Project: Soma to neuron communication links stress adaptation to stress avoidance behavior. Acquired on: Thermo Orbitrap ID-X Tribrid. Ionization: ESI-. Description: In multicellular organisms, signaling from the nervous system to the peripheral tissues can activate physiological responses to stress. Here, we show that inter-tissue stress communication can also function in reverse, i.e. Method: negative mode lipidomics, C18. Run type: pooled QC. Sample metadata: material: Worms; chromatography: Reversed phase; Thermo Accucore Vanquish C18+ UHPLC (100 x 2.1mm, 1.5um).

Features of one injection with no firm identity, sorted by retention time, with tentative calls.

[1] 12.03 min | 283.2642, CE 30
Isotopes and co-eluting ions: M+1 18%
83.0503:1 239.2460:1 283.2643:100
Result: The ion is C18H35O2-. This scan alone may not settle the call. Estimated probability 0.96.

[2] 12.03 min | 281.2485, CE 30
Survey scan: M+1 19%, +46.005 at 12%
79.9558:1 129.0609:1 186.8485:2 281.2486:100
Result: The ion is C18H33O2-. This scan alone may not settle the call.

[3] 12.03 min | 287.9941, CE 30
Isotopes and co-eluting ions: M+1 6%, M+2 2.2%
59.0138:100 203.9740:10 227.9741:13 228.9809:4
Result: Neutral losses: C2H4O2 to 227.9741. Tentative formulas, best first: C8H8N3O5P2- (94% of fragment height); C6H11NO8PS- (94% of fragment height). The first would be C8H9N3O5P2 as [M-H]-. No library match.

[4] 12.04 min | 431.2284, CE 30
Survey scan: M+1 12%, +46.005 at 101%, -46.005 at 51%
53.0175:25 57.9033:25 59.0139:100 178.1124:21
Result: The ion is C21H35O9-. This scan alone may not settle the call. Estimated probability 0.95.

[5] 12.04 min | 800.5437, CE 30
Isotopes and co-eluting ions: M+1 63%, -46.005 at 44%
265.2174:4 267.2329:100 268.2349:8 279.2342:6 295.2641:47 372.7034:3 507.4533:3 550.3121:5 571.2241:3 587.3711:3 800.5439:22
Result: Tentative composition C43H79NO10P-. Likely class: Glycerophospholipids. This scan alone may not settle the call. Estimated probability 0.79.

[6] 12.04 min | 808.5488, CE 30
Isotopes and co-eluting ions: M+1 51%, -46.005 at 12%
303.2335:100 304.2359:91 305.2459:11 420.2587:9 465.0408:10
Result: Tentative composition C45H79NO9P-. This scan alone may not settle the call.

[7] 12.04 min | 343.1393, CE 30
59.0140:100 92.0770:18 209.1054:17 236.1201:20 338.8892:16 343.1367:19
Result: Tentative composition C16H23O8-. Estimated probability 0.59. The spectrum may be mixed.

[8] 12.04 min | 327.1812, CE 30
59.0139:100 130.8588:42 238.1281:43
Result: Tentative composition C17H27O6-. Estimated probability 0.69. The spectrum may be mixed.

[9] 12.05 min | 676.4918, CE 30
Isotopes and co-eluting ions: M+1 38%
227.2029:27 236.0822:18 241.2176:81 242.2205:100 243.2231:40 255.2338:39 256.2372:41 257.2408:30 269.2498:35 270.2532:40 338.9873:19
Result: The ion is C36H71NO8P-.

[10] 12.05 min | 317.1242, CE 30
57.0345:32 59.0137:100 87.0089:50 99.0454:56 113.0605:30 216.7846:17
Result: Tentative composition C14H21O8-. Estimated probability 0.57. The spectrum may be mixed.

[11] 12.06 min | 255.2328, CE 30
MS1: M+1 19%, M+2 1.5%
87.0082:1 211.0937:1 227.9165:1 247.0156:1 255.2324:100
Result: Tentative composition C16H31O2-. This scan alone may not settle the call.

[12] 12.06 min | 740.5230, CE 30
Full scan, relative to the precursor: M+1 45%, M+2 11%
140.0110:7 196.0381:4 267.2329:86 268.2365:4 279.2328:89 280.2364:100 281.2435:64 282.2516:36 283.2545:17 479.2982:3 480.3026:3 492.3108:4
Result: The ion is C41H75NO8P-. Some main peaks are unassigned, so the spectrum may be mixed.

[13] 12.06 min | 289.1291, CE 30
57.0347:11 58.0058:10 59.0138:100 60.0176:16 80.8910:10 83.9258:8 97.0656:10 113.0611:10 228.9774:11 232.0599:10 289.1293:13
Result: Tentative composition C13H21O7-. Estimated probability 0.80. The spectrum may be mixed.

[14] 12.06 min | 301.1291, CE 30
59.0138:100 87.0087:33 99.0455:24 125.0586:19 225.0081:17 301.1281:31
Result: Tentative composition C14H21O7-. Estimated probability 0.87. The spectrum may be mixed.

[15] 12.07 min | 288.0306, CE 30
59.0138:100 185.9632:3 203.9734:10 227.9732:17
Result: Tentative formulas, best first: C11H12Cl2N3O2- (78% of fragment height). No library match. The spectrum may be mixed.

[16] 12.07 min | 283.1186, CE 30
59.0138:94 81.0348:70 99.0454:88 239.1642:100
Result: Tentative composition C14H19O6-. Estimated probability 0.89. The spectrum may be mixed.

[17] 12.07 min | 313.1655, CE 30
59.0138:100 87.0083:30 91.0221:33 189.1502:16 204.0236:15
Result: Tentative composition C16H25O6-. Estimated probability 0.89. The spectrum may be mixed.

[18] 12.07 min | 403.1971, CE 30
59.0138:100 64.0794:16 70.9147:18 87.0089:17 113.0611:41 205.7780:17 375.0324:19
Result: Tentative composition C19H31O9-. Estimated probability 0.88. The spectrum may be mixed.

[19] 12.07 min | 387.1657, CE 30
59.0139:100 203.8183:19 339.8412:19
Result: Tentative composition C18H27O9-. Estimated probability 0.79. The spectrum may be mixed.

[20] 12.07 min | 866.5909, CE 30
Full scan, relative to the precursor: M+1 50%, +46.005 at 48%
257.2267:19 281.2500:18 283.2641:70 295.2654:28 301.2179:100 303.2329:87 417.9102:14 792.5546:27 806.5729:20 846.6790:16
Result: Ion C48H85NO10P-, likely [M+CH3COO]- of C46H82NO8P; structure open. Likely class: Glycerophospholipids. Estimated probability 0.77.

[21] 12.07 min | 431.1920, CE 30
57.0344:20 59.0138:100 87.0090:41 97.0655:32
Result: Tentative composition C20H31O10-. Estimated probability 0.83. The spectrum may be mixed.

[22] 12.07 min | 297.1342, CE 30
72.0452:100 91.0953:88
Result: Tentative composition C15H21O6-. This scan alone may not settle the call. The spectrum may be mixed.

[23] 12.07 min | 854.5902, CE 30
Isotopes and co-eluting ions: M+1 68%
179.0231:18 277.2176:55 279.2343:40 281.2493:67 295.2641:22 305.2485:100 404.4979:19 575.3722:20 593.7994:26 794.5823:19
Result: Ion C47H85NO10P-, likely [M+HCOO]- of C46H84NO8P; structure open. Likely class: Glycerophospholipids. Estimated probability 0.84.

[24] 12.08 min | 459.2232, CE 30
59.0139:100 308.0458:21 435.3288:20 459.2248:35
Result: The ion is C22H35O10-. This scan alone may not settle the call. Estimated probability 0.91. The spectrum may be mixed.

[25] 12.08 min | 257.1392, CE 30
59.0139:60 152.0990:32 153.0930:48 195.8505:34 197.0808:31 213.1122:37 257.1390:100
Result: Tentative composition C13H21O5-. The spectrum may be mixed.

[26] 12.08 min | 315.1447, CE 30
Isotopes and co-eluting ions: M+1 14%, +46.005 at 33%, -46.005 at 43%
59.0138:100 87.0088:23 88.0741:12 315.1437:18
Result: Tentative composition C15H23O7-. This scan alone may not settle the call. Estimated probability 0.84.

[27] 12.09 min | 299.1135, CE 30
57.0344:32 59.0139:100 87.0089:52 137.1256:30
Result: Tentative composition C14H19O7-. Estimated probability 0.86. The spectrum may be mixed.

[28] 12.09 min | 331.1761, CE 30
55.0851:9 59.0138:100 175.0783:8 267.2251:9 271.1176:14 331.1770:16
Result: Tentative composition C16H27O7-. Estimated probability 0.73. The spectrum may be mixed.

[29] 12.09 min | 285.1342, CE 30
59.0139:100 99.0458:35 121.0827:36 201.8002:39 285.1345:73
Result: Tentative composition C14H21O6-. Estimated probability 0.79. The spectrum may be mixed.
